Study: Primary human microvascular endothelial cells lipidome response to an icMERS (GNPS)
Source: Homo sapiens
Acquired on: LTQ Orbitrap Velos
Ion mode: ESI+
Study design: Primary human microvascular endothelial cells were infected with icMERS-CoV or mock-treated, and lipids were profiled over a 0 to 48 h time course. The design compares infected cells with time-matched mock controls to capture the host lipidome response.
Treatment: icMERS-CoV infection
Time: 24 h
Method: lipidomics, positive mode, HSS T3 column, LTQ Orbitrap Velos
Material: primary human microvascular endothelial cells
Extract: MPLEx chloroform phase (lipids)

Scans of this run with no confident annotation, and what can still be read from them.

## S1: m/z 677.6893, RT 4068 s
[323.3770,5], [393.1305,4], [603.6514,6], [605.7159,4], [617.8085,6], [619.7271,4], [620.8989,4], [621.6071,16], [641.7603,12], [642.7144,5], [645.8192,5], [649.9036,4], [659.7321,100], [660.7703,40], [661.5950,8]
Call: Likely inorganic or metal-containing ion.

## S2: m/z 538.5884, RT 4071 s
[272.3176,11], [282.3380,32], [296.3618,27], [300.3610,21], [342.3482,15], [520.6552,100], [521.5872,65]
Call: Likely inorganic or metal-containing ion.

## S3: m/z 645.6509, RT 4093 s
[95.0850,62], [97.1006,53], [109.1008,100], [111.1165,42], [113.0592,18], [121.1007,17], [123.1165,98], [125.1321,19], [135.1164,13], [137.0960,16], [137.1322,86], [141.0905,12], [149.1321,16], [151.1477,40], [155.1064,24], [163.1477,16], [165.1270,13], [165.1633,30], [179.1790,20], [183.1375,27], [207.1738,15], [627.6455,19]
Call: Small ions: 165.1633 C12H21+, 165.1270 C11H17O+, 163.1477 C12H19+, 155.1064 C9H15O2+, 151.1477 C11H19+, 149.1321 C11H17+, 141.0905 C8H13O2+, 137.1322 C10H17+, 137.0960 C9H13O+, 135.1164 C10H15+, 125.1321 C9H17+, 123.1165 C9H15+, 121.1007 C9H13+, 113.0592 C6H9O2+, 111.1165 C8H15+, 109.1008 C8H13+, 97.1006 C7H13+, 95.0850 C7H11+.

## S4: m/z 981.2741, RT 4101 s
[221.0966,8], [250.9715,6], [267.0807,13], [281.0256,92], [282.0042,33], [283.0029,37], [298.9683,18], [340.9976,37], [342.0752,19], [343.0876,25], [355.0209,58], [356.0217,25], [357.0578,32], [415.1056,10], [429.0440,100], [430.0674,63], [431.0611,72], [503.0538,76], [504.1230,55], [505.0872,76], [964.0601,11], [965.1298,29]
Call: Likely siloxane background ion. This scan alone may not settle the call.

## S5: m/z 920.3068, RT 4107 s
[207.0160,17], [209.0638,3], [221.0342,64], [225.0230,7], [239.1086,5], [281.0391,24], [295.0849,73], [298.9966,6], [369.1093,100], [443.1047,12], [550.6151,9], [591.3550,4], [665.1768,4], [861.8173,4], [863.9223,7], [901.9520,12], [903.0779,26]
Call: Likely siloxane background ion. This scan alone may not settle the call.

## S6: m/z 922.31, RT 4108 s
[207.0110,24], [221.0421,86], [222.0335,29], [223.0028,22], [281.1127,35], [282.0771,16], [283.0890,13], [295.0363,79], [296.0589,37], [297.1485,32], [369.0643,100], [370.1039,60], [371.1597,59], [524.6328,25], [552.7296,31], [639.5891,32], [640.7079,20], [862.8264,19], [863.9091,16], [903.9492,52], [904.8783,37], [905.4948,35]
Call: Likely siloxane background ion. This scan alone may not settle the call.

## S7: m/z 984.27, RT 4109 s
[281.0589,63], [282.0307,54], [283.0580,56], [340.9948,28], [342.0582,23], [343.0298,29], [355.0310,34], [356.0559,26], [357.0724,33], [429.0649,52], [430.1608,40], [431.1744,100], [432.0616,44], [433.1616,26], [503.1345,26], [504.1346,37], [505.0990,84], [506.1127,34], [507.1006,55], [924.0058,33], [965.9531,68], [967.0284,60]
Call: Likely siloxane background ion. This scan alone may not settle the call.

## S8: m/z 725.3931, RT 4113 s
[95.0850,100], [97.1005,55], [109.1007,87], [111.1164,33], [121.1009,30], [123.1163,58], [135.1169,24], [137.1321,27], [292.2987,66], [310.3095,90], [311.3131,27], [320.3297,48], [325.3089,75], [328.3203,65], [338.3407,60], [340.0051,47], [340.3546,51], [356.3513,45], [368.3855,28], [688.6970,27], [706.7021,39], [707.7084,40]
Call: Small ions: 137.1321 C10H17+, 135.1169 C10H15+, 123.1163 C9H15+, 121.1009 C9H13+, 111.1164 C8H15+, 109.1007 C8H13+, 97.1005 C7H13+, 95.0850 C7H11+.

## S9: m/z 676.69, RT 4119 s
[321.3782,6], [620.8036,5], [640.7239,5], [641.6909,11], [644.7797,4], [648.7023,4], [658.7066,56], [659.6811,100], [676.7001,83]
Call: Likely inorganic or metal-containing ion.

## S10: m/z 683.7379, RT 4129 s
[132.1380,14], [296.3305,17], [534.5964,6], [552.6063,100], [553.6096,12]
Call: Likely inorganic or metal-containing ion.

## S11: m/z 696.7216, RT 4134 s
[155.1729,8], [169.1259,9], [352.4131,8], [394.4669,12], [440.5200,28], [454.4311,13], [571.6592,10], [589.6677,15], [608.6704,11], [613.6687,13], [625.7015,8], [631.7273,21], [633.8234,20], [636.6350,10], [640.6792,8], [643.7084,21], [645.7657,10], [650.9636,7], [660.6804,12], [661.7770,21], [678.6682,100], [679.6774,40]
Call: Likely inorganic or metal-containing ion.

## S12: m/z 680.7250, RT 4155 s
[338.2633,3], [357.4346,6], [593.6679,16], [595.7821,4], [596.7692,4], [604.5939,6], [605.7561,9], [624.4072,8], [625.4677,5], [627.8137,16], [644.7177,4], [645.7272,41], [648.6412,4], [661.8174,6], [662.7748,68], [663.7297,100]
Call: Likely inorganic or metal-containing ion. This scan alone may not settle the call.

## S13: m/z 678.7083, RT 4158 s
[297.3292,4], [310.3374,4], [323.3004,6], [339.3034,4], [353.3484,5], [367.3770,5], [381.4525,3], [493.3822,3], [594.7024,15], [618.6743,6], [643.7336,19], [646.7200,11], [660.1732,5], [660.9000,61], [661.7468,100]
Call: Likely inorganic or metal-containing ion. This scan alone may not settle the call.

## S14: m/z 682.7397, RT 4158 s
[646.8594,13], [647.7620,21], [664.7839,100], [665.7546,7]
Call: Likely inorganic or metal-containing ion. This scan alone may not settle the call.

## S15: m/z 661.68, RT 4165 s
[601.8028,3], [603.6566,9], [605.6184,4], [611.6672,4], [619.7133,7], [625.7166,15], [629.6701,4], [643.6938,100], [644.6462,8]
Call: Likely inorganic or metal-containing ion.

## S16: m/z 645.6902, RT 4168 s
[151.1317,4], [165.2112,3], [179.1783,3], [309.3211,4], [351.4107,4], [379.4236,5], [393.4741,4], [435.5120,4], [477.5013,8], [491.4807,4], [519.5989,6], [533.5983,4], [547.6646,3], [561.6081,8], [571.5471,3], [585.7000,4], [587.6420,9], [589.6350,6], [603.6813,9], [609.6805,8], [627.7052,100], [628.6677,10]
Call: Likely inorganic or metal-containing ion.

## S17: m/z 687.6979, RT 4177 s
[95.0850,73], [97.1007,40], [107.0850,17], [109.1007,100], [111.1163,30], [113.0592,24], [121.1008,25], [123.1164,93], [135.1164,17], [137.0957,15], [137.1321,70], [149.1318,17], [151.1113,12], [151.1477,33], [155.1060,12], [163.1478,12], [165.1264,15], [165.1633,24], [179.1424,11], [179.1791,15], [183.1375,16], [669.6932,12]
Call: Small ions: 165.1633 C12H21+, 163.1478 C12H19+, 155.1060 C9H15O2+, 151.1477 C11H19+, 151.1113 C10H15O+, 149.1318 C11H17+, 137.1321 C10H17+, 137.0957 C9H13O+, 135.1164 C10H15+, 123.1164 C9H15+, 121.1008 C9H13+, 113.0592 C6H9O2+, 111.1163 C8H15+, 109.1007 C8H13+, 107.0850 C8H11+, 97.1007 C7H13+, 95.0850 C7H11+.

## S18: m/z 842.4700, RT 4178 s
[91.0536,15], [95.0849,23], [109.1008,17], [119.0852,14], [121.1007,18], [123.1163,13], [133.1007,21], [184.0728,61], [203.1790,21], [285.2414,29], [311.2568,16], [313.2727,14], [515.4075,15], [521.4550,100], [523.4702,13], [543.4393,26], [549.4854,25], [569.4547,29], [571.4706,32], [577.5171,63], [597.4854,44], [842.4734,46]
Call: Small ions: 133.1007 C10H13+, 123.1163 C9H15+, 121.1007 C9H13+, 119.0852 C9H11+, 109.1008 C8H13+, 95.0849 C7H11+, 91.0536 C7H7+.

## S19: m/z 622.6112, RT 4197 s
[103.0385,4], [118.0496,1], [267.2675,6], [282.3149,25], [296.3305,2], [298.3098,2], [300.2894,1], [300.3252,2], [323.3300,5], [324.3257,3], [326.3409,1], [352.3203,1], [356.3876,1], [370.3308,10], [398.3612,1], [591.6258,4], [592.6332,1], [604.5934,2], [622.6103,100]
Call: Small ions: 103.0385 C4H7O3+.

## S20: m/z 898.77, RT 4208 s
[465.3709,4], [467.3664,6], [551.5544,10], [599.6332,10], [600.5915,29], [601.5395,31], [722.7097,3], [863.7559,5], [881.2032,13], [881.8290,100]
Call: Tentative composition C57H102NO6+. What was isolated is the M+2 isotope of that ion.

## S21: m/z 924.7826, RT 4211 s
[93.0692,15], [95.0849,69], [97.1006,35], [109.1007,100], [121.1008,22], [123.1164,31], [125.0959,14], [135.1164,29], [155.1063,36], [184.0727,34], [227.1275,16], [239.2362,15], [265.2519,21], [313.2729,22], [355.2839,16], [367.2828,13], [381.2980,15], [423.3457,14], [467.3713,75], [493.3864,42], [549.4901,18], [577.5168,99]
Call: Small ions: 155.1063 C9H15O2+, 135.1164 C10H15+, 125.0959 C8H13O+, 123.1164 C9H15+, 121.1008 C9H13+, 109.1007 C8H13+, 97.1006 C7H13+, 95.0849 C7H11+, 93.0692 C7H9+.

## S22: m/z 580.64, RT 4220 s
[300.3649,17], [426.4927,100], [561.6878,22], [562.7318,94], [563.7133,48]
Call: Likely inorganic or metal-containing ion.
